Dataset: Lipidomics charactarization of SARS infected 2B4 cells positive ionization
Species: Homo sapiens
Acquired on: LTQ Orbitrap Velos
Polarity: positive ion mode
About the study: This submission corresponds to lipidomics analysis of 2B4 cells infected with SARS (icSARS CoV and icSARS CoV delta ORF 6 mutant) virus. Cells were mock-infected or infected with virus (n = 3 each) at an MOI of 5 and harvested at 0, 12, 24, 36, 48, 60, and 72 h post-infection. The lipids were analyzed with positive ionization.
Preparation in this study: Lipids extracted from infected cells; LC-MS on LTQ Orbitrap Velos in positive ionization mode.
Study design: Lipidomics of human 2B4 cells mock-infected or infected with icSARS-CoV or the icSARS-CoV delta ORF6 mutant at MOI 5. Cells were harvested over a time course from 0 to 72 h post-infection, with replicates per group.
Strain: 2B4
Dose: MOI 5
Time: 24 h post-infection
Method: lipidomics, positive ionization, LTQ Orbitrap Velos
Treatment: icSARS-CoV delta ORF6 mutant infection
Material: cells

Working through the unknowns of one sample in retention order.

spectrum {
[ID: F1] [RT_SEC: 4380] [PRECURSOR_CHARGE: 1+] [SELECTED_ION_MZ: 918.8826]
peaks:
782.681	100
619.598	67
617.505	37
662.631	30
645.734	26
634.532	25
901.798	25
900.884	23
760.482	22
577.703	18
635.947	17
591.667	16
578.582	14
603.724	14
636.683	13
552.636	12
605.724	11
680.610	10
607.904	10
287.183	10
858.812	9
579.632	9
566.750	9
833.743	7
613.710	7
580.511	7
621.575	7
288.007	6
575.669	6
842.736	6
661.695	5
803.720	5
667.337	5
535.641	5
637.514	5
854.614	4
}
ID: Tentative composition C59H116NO5+.

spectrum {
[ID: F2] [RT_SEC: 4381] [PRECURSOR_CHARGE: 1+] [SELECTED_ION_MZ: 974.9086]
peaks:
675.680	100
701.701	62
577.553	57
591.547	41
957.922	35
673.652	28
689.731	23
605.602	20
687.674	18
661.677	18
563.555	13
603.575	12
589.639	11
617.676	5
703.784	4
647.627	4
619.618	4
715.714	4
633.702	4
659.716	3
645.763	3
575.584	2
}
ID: Tentative composition C62H120NO6+.

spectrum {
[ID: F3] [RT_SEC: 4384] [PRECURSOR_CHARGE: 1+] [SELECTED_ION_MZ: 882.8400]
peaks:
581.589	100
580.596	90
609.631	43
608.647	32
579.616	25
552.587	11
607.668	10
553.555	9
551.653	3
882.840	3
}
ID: Tentative composition C55H110NO6+. What was isolated is the M+2 isotope of that ion.

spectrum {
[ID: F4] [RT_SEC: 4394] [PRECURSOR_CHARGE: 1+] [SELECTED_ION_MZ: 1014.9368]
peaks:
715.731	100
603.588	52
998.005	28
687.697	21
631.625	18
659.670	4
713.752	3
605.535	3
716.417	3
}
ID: Tentative composition C65H124NO6+.

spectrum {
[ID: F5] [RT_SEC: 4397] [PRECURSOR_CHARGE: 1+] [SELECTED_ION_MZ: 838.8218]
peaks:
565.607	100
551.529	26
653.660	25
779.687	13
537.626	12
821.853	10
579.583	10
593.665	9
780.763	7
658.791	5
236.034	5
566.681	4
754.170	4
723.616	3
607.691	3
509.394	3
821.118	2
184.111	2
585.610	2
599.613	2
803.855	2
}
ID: Tentative composition C53H108NO5+. A better scan would help confirm this. Much of the strong signal is not assigned to this ion.

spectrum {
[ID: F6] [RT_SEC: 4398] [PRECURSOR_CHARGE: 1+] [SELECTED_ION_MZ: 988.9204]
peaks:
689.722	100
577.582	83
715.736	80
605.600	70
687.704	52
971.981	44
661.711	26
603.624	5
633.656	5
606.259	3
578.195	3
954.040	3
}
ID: Tentative composition C63H122NO6+. A better scan would help confirm this.

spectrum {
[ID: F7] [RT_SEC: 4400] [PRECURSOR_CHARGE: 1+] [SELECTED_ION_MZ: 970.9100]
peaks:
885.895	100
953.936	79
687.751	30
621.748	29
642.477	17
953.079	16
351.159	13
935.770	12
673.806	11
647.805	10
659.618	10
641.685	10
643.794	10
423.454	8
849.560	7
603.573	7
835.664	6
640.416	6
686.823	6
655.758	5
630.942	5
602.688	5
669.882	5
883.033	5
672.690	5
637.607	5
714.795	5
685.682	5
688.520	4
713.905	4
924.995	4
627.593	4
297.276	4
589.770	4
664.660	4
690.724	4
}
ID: Tentative composition C63H120NO5+. A better scan would help confirm this.

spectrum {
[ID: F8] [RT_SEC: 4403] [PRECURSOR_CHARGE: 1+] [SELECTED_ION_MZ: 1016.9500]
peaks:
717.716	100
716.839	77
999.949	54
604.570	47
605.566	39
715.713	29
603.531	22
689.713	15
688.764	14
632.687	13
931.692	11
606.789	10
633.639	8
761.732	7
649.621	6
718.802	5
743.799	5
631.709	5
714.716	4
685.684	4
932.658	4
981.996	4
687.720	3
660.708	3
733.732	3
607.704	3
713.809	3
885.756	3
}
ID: Tentative composition C65H124NO6+. What was isolated is the M+2 isotope of that ion.

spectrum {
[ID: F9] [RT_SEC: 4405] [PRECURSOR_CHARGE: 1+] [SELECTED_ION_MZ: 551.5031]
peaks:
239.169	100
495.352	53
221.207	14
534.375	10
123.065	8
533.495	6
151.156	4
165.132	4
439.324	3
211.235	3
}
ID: Peaks explained: 533.495 C35H65O3+, 123.065 C4H11O4+. Tentative composition C35H67O4+.

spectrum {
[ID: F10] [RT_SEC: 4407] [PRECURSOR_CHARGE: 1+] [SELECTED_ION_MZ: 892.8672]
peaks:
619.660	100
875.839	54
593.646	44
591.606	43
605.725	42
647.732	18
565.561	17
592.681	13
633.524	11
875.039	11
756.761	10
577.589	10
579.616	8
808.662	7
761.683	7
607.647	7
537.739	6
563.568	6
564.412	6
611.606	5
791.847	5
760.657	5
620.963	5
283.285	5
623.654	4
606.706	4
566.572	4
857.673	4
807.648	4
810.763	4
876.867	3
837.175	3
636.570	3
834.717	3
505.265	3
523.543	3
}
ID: Fragment formulas: 875.839 C57H111O5+, 591.606 C40H79O2+. Tentative composition C57H114NO5+. (p = 0.80)

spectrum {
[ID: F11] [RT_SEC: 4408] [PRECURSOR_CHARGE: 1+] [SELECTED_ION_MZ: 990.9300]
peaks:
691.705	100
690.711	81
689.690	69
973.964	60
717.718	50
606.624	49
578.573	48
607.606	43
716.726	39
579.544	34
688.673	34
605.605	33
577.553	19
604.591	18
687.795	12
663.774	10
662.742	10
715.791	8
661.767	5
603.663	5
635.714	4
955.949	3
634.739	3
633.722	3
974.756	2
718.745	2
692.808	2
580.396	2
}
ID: Tentative composition C63H122NO6+. What was isolated is the M+2 isotope of that ion.

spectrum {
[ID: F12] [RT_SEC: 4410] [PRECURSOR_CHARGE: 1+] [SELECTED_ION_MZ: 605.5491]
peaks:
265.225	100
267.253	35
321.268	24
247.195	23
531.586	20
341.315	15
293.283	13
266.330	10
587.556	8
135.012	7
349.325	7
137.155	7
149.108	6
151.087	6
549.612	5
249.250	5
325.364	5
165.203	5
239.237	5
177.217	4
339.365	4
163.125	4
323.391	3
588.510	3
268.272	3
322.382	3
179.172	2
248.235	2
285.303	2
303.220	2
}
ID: Composition C39H73O4+; not identified further. A better scan would help confirm this. Much of the strong signal is not assigned to this ion.

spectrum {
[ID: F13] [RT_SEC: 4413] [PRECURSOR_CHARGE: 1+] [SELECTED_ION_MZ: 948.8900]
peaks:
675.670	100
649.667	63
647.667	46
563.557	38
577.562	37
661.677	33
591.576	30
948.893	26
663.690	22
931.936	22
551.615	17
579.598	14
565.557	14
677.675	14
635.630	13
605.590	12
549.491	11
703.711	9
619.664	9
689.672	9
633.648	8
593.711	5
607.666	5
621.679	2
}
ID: Tentative composition C60H118NO6+. A better scan would help confirm this.

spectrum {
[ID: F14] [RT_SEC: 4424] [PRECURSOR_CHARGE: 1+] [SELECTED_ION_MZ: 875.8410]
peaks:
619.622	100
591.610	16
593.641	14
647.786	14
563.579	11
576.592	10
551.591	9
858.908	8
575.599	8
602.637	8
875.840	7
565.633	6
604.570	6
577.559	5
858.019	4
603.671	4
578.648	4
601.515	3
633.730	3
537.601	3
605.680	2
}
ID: Composition C57H111O5+; not identified further. A better scan would help confirm this.

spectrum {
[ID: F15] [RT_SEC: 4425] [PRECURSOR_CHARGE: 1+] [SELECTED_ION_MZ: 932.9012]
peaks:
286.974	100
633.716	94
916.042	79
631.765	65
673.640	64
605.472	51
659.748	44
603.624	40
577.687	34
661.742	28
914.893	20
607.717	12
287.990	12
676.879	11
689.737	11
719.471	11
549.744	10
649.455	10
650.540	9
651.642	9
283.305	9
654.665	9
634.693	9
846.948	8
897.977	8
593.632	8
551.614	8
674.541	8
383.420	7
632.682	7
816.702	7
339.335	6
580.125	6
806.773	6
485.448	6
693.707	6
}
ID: Tentative composition C60H118NO5+. A better scan would help confirm this.
